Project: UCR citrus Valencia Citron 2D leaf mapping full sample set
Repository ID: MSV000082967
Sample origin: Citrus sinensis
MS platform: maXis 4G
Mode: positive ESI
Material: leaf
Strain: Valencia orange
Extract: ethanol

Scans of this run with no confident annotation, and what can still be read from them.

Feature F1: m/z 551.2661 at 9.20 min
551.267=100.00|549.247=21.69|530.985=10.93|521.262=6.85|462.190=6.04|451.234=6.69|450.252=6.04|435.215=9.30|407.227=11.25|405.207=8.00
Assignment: Losses from the precursor: C6H10O4 to 405.207.

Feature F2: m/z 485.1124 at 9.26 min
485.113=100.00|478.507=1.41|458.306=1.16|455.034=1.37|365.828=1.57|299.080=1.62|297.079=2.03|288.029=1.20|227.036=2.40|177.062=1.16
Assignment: Best ion formula, uncertain: C23H21F3N2NaO3S+. This ion alone may not settle the call.

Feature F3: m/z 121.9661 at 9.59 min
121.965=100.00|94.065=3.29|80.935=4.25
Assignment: Reads as inorganic or metal-containing ion. This scan alone may not settle the call.
